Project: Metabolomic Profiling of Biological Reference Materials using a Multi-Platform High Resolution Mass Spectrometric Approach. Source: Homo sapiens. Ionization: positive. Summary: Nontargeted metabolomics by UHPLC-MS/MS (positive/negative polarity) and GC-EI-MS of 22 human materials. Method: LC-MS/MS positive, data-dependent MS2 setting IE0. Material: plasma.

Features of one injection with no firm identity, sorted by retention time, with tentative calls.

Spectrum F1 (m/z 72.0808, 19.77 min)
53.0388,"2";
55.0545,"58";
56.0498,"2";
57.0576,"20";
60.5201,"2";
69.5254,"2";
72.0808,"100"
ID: Ion C4H10N+, likely [M+H]+ of C4H9N; structure open. Confidence 0.96.
Candidates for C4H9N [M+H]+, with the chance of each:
0.12 Pyrrolidine, C1CCNC1
0.04 2,3-dimethylaziridine, CC1NC1C
0.04 2,2-dimethylaziridine, CC1(C)CN1
0.03 butan-2-imine, CCC(C)=N
0.77 other
Peaks:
m/z 72.0808 C4H10N+ (precursor)
m/z 55.0545 C4H7+

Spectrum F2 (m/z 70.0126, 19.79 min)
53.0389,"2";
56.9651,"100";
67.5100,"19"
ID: Likely inorganic or metal-containing ion. This scan alone may not settle the call. Confidence 0.78.

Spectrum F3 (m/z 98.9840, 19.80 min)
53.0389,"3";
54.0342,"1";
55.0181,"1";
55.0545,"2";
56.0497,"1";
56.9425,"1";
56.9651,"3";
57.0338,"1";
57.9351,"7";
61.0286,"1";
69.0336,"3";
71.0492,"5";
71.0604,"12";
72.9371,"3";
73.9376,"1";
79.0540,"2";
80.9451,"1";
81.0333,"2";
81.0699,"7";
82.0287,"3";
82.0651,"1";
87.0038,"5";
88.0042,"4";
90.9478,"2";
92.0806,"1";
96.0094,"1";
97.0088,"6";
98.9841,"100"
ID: No annotation.

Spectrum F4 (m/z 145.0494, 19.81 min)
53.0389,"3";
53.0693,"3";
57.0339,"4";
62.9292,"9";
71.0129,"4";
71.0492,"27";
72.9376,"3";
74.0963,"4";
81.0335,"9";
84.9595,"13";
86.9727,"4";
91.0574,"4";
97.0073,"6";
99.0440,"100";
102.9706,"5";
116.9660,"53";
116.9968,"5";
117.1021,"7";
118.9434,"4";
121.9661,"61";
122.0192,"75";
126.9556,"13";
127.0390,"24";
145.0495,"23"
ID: Composition C6H9O4+; not identified further. Some main peaks are unassigned, so the spectrum may be mixed.

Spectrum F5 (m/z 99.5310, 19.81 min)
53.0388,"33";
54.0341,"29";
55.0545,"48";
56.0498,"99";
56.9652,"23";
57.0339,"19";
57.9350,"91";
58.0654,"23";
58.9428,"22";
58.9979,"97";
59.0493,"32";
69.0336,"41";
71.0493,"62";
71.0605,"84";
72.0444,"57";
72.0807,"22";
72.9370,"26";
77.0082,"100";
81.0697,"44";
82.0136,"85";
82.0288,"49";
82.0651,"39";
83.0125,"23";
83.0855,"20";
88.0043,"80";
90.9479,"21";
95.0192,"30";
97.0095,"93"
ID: No confident match or formula.

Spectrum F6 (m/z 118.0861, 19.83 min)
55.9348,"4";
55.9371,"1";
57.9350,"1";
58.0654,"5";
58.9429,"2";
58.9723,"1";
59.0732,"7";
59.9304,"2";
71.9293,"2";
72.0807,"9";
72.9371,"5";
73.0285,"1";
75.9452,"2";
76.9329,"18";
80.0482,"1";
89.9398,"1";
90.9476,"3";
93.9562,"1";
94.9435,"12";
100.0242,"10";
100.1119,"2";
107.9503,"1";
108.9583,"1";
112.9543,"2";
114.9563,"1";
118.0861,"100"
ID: Composition C5H12NO2+; not identified further.

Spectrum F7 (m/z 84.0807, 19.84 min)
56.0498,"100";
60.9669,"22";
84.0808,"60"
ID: Ion C5H10N+, likely [M+H]+ of C5H9N; structure open. This scan alone may not settle the call. Confidence 0.90.
Candidates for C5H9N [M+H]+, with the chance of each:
0.12 2-Methylbutyronitrile, CCC(C)C#N
0.04 1-methyl-1-azaspiro[2.2]pentane, CN1CC12CC2
0.84 other
Peaks:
m/z 84.0808 C5H10N+ (precursor)
m/z 56.0498 C3H6N+

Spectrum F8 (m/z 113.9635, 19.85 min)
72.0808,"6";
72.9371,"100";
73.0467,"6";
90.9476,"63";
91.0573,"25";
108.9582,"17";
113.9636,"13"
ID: Probably not a sample metabolite as such: iron adduct ion, FeC2H4NO+. Confidence 0.97.

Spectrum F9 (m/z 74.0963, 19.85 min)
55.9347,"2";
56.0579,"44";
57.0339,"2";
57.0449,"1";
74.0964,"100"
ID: Composition C4H12N+; not identified further.

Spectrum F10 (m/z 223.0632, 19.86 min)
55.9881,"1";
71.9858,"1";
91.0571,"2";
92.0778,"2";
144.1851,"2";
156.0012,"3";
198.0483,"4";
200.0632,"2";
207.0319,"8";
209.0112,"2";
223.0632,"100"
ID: Likely siloxane background ion. Confidence 0.95.

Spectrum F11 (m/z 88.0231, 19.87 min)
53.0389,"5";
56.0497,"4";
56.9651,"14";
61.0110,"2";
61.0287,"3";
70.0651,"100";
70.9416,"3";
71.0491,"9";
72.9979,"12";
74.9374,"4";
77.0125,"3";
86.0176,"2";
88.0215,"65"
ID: Unassigned.

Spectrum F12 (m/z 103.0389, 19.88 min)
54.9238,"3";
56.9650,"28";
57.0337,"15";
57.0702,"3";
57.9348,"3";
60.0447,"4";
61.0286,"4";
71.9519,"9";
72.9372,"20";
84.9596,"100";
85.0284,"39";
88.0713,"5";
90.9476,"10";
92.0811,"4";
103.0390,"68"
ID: Ion C4H7O3+, likely [M+H]+ of C4H6O3; structure open. Some main peaks are unassigned, so the spectrum may be mixed.

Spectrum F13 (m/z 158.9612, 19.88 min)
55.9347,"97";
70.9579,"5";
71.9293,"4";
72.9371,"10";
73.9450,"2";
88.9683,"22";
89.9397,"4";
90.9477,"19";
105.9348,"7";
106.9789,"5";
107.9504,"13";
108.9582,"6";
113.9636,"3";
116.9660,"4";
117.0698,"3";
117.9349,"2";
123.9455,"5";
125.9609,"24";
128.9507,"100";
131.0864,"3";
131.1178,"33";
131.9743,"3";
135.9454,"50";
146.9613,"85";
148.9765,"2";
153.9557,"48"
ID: Likely inorganic or metal-containing ion. Confidence 0.80.

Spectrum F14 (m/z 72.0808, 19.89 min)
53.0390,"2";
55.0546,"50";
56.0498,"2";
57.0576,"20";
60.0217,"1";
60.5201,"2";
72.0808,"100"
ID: Ion C4H10N+, likely [M+H]+ of C4H9N; structure open. Confidence 0.91.
Candidates, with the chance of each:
0.12 Pyrrolidine, C1CCNC1 as [M+H]+
0.05 1-amino-2-methylpropan-2-ol, CC(C)(O)CN as [M+H-H2O]+
0.83 other
Peaks:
m/z 72.0808 C4H10N+ (precursor)
m/z 56.0498 C3H6N+
m/z 55.0546 C4H7+

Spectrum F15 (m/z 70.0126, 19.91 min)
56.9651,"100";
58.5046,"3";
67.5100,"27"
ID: Likely inorganic or metal-containing ion. This scan alone may not settle the call. Confidence 0.78.

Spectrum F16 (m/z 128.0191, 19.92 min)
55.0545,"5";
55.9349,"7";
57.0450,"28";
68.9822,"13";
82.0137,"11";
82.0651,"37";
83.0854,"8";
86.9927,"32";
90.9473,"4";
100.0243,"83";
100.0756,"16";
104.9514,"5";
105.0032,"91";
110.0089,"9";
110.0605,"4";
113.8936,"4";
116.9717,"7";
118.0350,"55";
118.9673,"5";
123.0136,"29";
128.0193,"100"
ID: Probably not a sample metabolite as such: magnesium adduct ion, MgC3H6NO3+. Confidence 0.87.

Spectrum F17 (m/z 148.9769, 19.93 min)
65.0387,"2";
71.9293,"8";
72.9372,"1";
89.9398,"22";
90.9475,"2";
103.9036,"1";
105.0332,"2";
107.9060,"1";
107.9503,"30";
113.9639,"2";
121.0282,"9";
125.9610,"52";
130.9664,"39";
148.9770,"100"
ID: Likely inorganic or metal-containing ion. Confidence 0.80.

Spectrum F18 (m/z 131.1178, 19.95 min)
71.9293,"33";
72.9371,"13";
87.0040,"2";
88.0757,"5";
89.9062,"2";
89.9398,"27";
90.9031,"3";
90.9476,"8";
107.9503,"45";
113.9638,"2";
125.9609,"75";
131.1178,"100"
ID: Composition C6H15N2O+; not identified further. Some main peaks are unassigned, so the spectrum may be mixed.

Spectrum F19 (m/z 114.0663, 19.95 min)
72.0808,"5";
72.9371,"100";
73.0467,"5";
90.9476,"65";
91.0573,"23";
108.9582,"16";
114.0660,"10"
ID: Best ion formula, uncertain: C4H8N3O+. The call may need more than this one scan. Some main peaks are unassigned, so the spectrum may be mixed.
